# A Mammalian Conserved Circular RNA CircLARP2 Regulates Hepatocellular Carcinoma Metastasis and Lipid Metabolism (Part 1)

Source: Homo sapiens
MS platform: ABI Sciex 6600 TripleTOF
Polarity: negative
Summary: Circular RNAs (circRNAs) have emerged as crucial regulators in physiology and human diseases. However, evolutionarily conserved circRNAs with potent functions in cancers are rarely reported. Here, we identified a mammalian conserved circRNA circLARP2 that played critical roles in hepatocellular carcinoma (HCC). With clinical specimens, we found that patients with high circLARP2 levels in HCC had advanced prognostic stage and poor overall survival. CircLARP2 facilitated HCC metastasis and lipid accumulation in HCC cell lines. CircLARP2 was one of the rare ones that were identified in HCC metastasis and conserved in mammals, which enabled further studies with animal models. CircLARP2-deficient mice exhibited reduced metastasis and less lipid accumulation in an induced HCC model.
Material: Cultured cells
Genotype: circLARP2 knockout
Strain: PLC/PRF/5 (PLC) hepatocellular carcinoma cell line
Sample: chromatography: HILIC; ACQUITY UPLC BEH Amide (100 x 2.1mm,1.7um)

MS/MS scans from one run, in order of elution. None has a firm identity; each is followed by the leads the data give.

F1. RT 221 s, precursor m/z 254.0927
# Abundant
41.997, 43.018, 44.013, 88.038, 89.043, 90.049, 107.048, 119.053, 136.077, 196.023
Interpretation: Small ions: 43.018 C2H3O-.

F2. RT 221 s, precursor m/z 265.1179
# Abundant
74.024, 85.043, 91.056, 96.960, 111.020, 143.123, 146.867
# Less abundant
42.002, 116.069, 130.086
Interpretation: Small ions: 74.024 C2H4NO2-. Possible markers: 74.024 (glycinate).

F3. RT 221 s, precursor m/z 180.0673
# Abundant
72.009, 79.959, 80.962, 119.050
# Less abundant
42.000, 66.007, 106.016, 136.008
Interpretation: Composition C9H10NO3-; not identified further. Possibly formed in the source. Some main peaks are unassigned, so the spectrum may be mixed.

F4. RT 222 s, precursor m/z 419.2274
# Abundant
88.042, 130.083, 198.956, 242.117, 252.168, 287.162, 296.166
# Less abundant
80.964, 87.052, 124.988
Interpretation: Ion C21H31N4O5-, likely [M-H]- of C21H32N4O5; structure open. Class: Polypeptides. A better scan would help confirm this.
Assigned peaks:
m/z 296.166 C19H22NO2-
m/z 242.117 C15H16NO2-
m/z 88.042 C3H6NO2-
Possible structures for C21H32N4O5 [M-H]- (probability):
CC(C)CC(NC(=O)C(Cc1ccccc1)NC(=O)C(C)N)C(=O)NC(C)C(=O)O (in silico) 0.10
CCC(C)C(NC(=O)C(Cc1ccccc1)NC(=O)C(C)N)C(=O)NC(C)C(=O)O (in silico) 0.04
not listed 0.86

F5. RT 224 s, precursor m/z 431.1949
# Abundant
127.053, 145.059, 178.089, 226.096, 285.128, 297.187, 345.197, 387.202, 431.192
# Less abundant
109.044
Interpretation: Neutral losses: CO2 to 387.202, C3H2O3 to 345.197.

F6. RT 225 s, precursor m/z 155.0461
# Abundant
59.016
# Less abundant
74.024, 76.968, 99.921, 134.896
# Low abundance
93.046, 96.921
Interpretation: Ion formula probably C6H7N2O3-. A better scan would help confirm this. Some main peaks are unassigned, so the spectrum may be mixed.

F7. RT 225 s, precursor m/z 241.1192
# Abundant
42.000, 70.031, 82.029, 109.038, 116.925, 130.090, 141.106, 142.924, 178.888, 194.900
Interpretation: Composition C11H17N2O4-; not identified further. A better scan would help confirm this. Some main peaks are unassigned, so the spectrum may be mixed.

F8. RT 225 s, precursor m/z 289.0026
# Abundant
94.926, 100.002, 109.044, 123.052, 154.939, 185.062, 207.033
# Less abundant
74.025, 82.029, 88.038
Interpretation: Ranked ion formulas (unconfirmed): C10H10ClN2O4S- (score 0.17, explains 60%). Small ions: 74.025 C2H4NO2-. Possible markers: 74.025 (glycinate).
